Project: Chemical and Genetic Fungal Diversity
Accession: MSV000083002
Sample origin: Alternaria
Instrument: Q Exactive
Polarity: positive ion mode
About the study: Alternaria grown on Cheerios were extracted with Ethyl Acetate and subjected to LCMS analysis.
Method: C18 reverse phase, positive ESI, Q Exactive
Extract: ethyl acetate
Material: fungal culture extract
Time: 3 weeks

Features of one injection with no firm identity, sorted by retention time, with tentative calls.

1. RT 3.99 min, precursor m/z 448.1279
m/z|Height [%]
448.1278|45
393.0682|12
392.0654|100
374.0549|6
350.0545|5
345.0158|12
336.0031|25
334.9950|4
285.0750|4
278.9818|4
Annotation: Reads as metal adduct ion.

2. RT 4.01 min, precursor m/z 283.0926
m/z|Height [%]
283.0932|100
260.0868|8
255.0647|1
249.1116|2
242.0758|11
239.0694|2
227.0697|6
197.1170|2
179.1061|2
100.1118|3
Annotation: Best ion formula, uncertain: C15H16NaO4+. This scan alone may not settle the call.

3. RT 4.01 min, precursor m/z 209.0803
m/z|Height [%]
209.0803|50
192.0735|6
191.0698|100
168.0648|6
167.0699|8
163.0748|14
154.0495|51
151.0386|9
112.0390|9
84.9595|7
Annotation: Likely formula C11H12O4 ([M+H]+, ion C11H13O4+).
Chance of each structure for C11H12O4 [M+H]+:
  6-Methoxymellein, COc1cc(O)c2c(c1)CC(C)OC2=O (0.06)
  Monaschromone, Cc1c(O)cc2c(c1O)C(=O)OC(C)C2 (0.04)
  2,4-dihydroxy-3-methyl-6-(2-oxopropyl)benzaldehyde, CC(=O)Cc1cc(O)c(C)c(O)c1C=O (0.03)
  not listed (0.87)
Assigned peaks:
  151.0386 = C8H7O3+ (loss of C3H6O)
  163.0748 = C10H11O2+ (loss of CH2O2)
  167.0699 = C9H11O3+ (loss of C2H2O)
  191.0698 = C11H11O3+ (loss of H2O)
  209.0803 = C11H13O4+ (precursor)

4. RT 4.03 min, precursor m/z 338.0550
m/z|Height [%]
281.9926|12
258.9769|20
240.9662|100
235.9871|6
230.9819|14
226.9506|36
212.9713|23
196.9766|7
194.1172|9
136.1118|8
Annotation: Reads as inorganic or metal-containing ion.

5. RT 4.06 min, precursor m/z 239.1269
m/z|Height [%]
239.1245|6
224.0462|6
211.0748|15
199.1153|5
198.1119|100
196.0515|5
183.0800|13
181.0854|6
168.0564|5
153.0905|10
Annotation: Composition C13H19O4+; not identified further. This scan alone may not settle the call. Much of the strong signal is not assigned to this ion.

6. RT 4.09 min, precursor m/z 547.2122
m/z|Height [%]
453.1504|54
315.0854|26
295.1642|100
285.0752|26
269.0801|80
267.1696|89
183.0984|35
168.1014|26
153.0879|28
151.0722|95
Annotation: Formula: undetermined. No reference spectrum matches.

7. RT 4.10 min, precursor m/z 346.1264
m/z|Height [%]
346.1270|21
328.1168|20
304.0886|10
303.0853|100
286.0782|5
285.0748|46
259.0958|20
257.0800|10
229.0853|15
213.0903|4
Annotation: Best ion formula, uncertain: C16H21NNaO6+. This scan alone may not settle the call.

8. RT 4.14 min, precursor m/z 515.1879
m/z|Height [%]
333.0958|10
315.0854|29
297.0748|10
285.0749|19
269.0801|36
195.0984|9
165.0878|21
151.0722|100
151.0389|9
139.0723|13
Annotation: Formula: undetermined. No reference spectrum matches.

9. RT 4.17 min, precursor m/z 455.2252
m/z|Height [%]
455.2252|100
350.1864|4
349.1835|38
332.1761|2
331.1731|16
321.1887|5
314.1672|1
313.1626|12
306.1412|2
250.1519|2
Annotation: Tentatively CC(C)CC1NC(=O)C(C)N(C)C(=O)CNC(=O)C(C(O)c2ccccc2)N(C)C1=O or a related isomer (C22H32N4O5, [M+Na]+).
Chance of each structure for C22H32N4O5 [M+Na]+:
  CC(C)CC1NC(=O)C(C)N(C)C(=O)CNC(=O)C(C(O)c2ccccc2)N(C)C1=O (0.52)
  not listed (0.48)
Assigned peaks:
  250.1519 = C11H21N3NaO2+
  306.1412 = C13H21N3NaO4+ (loss of C9H11NO)
  313.1626 = C15H22N4NaO2+ (loss of C7H10O3)
  321.1887 = C14H26N4NaO3+ (loss of C8H6O2)
  331.1731 = C15H24N4NaO3+ (loss of C7H8O2)
  349.1835 = C15H26N4NaO4+ (loss of C7H6O)
  455.2252 = C22H32N4NaO5+ (precursor)

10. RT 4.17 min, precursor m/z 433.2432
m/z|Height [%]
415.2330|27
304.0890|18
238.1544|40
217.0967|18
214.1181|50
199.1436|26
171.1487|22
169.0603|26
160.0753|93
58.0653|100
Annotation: Tentatively CC(C)CC1NC(=O)C(C)N(C)C(=O)CNC(=O)C(C(O)c2ccccc2)N(C)C1=O or a related isomer (C22H32N4O5, [M+H]+).
Chance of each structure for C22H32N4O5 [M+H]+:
  CC(C)CC1NC(=O)C(C)N(C)C(=O)CNC(=O)C(C(O)c2ccccc2)N(C)C1=O (0.66)
  not listed (0.34)
Assigned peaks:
  58.0653 = C3H8N+
  160.0753 = C10H10NO+
  169.0603 = C7H9N2O3+
  171.1487 = C9H19N2O+
  199.1436 = C10H19N2O2+
  214.1181 = C9H16N3O3+
  217.0967 = C12H13N2O2+
  238.1544 = C12H20N3O2+ (loss of C10H13NO3)
  415.2330 = C22H31N4O4+ (loss of H2O)

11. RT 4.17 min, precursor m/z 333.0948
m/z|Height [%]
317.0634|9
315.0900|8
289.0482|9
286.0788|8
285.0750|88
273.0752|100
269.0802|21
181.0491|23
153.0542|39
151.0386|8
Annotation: Best ion formula, uncertain: C17H17O7+.
Assigned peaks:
  151.0386 = C8H7O3+ (loss of C9H10O4)
  153.0542 = C8H9O3+ (loss of C9H8O4)
  181.0491 = C9H9O4+ (loss of C8H8O3)
  269.0802 = C16H13O4+ (loss of CH2O2 + H2O)
  273.0752 = C15H13O5+ (loss of C2H4O2)
  285.0750 = C16H13O5+ (loss of CH4O2)

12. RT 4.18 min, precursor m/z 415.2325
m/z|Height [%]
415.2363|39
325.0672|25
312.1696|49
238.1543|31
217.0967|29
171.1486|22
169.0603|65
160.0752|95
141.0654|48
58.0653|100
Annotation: Tentatively Tentoxin, CC(C)CC1NC(=O)C(C)N(C)C(=O)CNC(=O)C(=Cc2ccccc2)N(C)C1=O or a related isomer (C22H30N4O4, [M+H]+).
Chance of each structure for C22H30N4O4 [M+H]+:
  Tentoxin, CC(C)CC1NC(=O)C(C)N(C)C(=O)CNC(=O)C(=Cc2ccccc2)N(C)C1=O (0.67)
  not listed (0.33)
Assigned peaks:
  58.0653 = C3H8N+
  141.0654 = C6H9N2O2+
  160.0752 = C10H10NO+
  169.0603 = C7H9N2O3+
  171.1486 = C9H19N2O+
  217.0967 = C12H13N2O2+ (loss of C10H18N2O2)
  238.1543 = C12H20N3O2+ (loss of C10H11NO2)
  312.1696 = C18H22N3O2+ (loss of C4H9NO2)
  415.2363 = C22H31N4O4+ (precursor)

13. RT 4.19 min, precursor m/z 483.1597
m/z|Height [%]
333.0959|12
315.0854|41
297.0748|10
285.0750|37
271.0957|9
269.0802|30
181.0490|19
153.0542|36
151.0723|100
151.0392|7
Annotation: Small ions: 153.0542 C8H9O3+. Formula: undetermined. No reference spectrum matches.

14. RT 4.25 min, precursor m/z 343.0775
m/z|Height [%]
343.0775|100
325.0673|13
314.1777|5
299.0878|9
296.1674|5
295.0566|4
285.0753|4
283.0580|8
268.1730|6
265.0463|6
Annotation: Losses from the precursor: H2O to 325.0673, CO2 to 299.0878. Formula: undetermined. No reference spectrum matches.

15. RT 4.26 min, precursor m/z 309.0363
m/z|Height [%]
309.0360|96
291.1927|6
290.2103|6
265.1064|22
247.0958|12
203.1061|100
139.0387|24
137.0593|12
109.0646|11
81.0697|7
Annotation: Best ion formula, uncertain: C15H10NaO6+. This scan alone may not settle the call.

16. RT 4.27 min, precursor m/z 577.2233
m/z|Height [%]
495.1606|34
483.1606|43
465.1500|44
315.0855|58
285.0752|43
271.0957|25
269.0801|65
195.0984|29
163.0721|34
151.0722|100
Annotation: Candidate ion formulas, none certain: C27H38NaO12+ (92% of fragment height). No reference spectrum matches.

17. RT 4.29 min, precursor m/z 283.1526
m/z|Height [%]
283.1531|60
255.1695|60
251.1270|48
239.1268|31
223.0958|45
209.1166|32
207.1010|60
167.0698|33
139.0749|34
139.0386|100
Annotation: Likely formula C15H22O5 ([M+H]+, ion C15H23O5+).
Assigned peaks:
  139.0386 = C7H7O3+ (loss of C8H16O2)
  139.0749 = C8H11O2+ (loss of C7H12O3)
  167.0698 = C9H11O3+ (loss of C6H12O2)
  207.1010 = C12H15O3+ (loss of C3H8O2)
  209.1166 = C12H17O3+ (loss of C3H6O2)
  223.0958 = C12H15O4+ (loss of C3H8O)
  239.1268 = C13H19O4+ (loss of C2H4O)
  251.1270 = C14H19O4+ (loss of CH4O)
  283.1531 = C15H23O5+ (precursor)

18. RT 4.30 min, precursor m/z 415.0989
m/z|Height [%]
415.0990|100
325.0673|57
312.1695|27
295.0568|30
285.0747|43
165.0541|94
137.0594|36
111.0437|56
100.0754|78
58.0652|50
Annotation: Small ions: 137.0594 C8H9O2+, 111.0437 C6H7O2+, 100.0754 C5H10NO+, 58.0652 C3H8N+. Candidate ion formulas, none certain: C17H23N2O6S2+ (92% of fragment height). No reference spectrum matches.

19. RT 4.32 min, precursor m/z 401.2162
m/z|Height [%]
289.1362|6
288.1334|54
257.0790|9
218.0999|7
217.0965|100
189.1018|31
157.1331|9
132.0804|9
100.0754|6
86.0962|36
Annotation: Tentatively CC(C)CC1NC(=O)C(C)NC(=O)CNC(=O)C(=Cc2ccccc2)N(C)C1=O or a related isomer (C21H28N4O4, [M+H]+).
Chance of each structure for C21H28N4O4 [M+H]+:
  CC(C)CC1NC(=O)C(C)NC(=O)CNC(=O)C(=Cc2ccccc2)N(C)C1=O (0.22)
  CCC(C)C1NC(=O)C(C)NC(=O)CNC(=O)C(=Cc2ccccc2)N(C)C1=O (in silico) (0.03)
  not listed (0.75)
Assigned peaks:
  86.0962 = C5H12N+
  100.0754 = C5H10NO+
  132.0804 = C9H10N+
  157.1331 = C8H17N2O+
  189.1018 = C11H13N2O+
  217.0965 = C12H13N2O2+ (loss of C9H16N2O2)
  288.1334 = C15H18N3O3+ (loss of C6H11NO)

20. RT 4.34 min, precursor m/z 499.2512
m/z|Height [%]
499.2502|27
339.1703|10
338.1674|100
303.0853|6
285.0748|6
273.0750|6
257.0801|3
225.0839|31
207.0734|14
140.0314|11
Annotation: Best ion formula, uncertain: C24H36N4NaO6+.
Assigned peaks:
  140.0314 = C4H7NNaO3+
  207.0734 = C8H12N2NaO3+
  225.0839 = C8H14N2NaO4+
  273.0750 = C15H13O5+
  285.0748 = C16H13O5+
  303.0853 = C16H15O6+ (loss of C8H21N4Na)
  338.1674 = C14H25N3NaO5+ (loss of C10H11NO)
  499.2502 = C24H36N4NaO6+ (precursor)

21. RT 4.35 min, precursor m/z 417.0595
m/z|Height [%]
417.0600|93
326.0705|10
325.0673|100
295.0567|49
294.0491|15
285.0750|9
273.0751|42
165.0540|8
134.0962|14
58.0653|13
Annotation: Small ions: 134.0962 C9H12N+, 58.0653 C3H8N+. Formula: undetermined. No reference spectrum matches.

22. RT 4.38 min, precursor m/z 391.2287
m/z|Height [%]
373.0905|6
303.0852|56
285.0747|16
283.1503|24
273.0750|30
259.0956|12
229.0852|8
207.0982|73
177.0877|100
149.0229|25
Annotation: Likely formula C15H30N6O6 ([M+H]+, ion C15H31N6O6+). This scan alone may not settle the call.
Assigned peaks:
  149.0229 = C8H5O3+
  177.0877 = C7H9N6+
  207.0982 = C8H11N6O+ (loss of C7H20O5)

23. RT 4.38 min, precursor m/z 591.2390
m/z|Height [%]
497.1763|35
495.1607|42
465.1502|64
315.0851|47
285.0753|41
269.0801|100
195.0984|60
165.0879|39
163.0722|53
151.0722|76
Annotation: Formula: undetermined. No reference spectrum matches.

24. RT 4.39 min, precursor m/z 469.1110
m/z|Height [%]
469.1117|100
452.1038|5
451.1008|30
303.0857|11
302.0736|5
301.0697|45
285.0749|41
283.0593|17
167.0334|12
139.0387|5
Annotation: Best ion formula, uncertain: C24H21O10+.
Chance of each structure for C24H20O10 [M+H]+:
  Apocynin A, O=C1CC(c2ccc(O)c(O)c2)c2c(cc(O)c3c2OC(c2cc(O)c(O)c(O)c2)C(O)C3)O1 (0.38)
  O=C1CC(c2ccc(O)c(O)c2)c2c(O)cc3c(c2O1)CC(O)C(c1cc(O)c(O)c(O)c1)O3 (0.04)
  not listed (0.58)
Assigned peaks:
  139.0387 = C7H7O3+
  167.0334 = C8H7O4+
  283.0593 = C16H11O5+ (loss of C8H10O5)
  285.0749 = C16H13O5+ (loss of C8H8O5)
  301.0697 = C16H13O6+ (loss of C8H8O4)
  303.0857 = C16H15O6+ (loss of C8H6O4)
  451.1008 = C24H19O9+ (loss of H2O)
  469.1117 = C24H21O10+ (precursor)

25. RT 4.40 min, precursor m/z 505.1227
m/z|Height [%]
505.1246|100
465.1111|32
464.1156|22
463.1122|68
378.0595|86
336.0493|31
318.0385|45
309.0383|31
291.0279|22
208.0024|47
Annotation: Losses from the precursor: C2H2O to 463.1122. Candidate ion formulas, none certain: C18H25N4O11S+ (86% of fragment height). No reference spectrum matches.

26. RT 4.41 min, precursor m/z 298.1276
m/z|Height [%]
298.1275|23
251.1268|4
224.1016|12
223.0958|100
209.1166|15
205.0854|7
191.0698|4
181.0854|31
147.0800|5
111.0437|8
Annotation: Best ion formula, uncertain: C14H20NO6+.
Assigned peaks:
  111.0437 = C6H7O2+ (loss of C8H13NO4)
  147.0800 = C10H11O+ (loss of C4H9NO5)
  181.0854 = C10H13O3+ (loss of C4H7NO3)
  205.0854 = C12H13O3+ (loss of C2H7NO3)
  209.1166 = C12H17O3+ (loss of C2H3NO3)
  223.0958 = C12H15O4+ (loss of C2H5NO2)
  298.1275 = C14H20NO6+ (precursor)

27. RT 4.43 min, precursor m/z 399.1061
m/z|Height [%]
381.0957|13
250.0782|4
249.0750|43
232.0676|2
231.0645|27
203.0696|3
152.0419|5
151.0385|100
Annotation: Tentatively Mitorubrinol, Cc1cc(O)cc(O)c1C(=O)OC1(C)C(=O)C=C2C=C(C=CCO)OC=C2C1=O or a related isomer (C21H18O8, [M+H]+).
Chance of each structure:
  Mitorubrinol, Cc1cc(O)cc(O)c1C(=O)OC1(C)C(=O)C=C2C=C(C=CCO)OC=C2C1=O as [M+H]+ (0.40)
  Montagnuphilone A, Cc1cc(O)cc(O)c1C(=O)OC1CC2=C(COC(C=CC(=O)O)=C2)C(=O)C1(C)O as [M+H-H2O]+ (0.04)
  not listed (0.56)
Assigned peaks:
  151.0385 = C8H7O3+
  231.0645 = C13H11O4+ (loss of C8H8O4)
  249.0750 = C13H13O5+ (loss of C8H6O3)
  381.0957 = C21H17O7+ (loss of H2O)

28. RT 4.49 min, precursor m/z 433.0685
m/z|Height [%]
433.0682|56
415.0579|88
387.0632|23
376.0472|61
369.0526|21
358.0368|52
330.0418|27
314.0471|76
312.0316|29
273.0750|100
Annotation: Probably not a sample metabolite as such: iron adduct ion, FeC18H21N2O7+.

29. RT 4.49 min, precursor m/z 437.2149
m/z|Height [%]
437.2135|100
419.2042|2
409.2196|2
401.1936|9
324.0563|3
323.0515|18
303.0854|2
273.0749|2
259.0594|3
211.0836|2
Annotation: Best ion formula, uncertain: C21H34NaO8+. This scan alone may not settle the call.

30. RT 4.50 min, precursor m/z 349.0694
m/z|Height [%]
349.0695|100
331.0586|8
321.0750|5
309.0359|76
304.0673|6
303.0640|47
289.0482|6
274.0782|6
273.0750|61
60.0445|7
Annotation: Likely formula C20H12O6 ([M+H]+, ion C20H13O6+).
